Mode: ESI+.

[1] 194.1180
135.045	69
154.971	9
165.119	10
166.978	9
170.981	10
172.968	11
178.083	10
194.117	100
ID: Tentative composition C11H16NO2+. (p = 0.60). Retention 495 s.

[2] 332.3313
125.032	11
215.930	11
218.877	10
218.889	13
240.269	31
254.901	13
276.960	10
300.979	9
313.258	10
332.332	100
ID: [M]+ of C23H42N; a weak lead is Benzyl-dimethyl-tetradecylammonium, CCCCCCCCCCCCCC[N+](C)(C)Cc1ccccc1 or something close to it. Retention 495 s.

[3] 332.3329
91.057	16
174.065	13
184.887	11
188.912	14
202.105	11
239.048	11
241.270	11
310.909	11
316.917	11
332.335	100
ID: Tentative composition C23H42N+. This scan alone may not settle the call. Retention 496 s.

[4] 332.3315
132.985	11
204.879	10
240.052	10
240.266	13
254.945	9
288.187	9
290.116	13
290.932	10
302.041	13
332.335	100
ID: Ion formula C23H42N+; adduct and structure open. This scan alone may not settle the call. Retention 497 s.

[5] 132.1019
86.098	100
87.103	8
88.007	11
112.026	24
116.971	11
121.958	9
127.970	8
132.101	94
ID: [M+H]+ of C6H13NO2; a weak lead is Leucine, CC(C)CC(N)C(=O)O or something close to it. Class: Carboxylic acids and derivatives. (p = 0.58). Retention 502 s.
Possible structures for C6H13NO2 [M+H]+ (probability): Leucine, CC(C)CC(N)C(=O)O (0.58); Isoleucine, CCC(C)C(N)C(=O)O (0.07); none of these (0.35)

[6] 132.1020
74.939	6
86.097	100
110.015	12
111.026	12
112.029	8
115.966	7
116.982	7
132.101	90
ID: Likely formula C6H13NO2 ([M+H]+, ion C6H14NO2+). Class: Carboxylic acids and derivatives. This scan alone may not settle the call. (p = 0.91). Retention 504 s.
Possible structures for C6H13NO2 [M+H]+ (probability): Isoleucine, CCC(C)C(N)C(=O)O (0.12); Leucine, CC(C)CC(N)C(=O)O (0.05); none of these (0.83)

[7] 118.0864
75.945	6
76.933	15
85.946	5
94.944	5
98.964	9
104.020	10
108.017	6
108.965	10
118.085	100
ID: Tentative composition C5H12NO2+. Retention 519 s.

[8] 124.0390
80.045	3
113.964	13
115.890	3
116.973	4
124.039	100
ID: Ion formula C6H6NO2+; adduct and structure open. This scan alone may not settle the call. Retention 525 s.

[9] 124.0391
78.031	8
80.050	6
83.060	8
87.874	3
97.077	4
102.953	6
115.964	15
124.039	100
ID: Tentative composition C6H6NO2+. Retention 526 s.

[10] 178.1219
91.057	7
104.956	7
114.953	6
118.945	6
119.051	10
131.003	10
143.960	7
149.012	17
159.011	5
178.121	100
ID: Ion formula C11H16NO+; adduct and structure open. This scan alone may not settle the call. Retention 526 s.

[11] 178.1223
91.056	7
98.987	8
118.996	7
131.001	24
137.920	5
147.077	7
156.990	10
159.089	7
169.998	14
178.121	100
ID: Ion formula C11H16NO+; adduct and structure open. This scan alone may not settle the call. Retention 527 s.

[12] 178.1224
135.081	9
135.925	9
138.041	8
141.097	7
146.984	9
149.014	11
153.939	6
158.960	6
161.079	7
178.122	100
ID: Ion formula C11H16NO+; adduct and structure open. This scan alone may not settle the call. Retention 529 s.

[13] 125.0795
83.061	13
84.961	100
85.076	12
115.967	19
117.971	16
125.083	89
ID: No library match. Formula: undetermined. Retention 533 s.

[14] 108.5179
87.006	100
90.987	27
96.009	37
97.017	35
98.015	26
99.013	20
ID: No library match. Formula: undetermined. Retention 533 s.

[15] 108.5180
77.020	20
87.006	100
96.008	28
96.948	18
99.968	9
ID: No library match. Formula: undetermined. Retention 534 s.

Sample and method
Acquired on: maXis
Sample metadata: run type: blank; method: reverse phase C18, ESI positive, maXis Impact HD
Study: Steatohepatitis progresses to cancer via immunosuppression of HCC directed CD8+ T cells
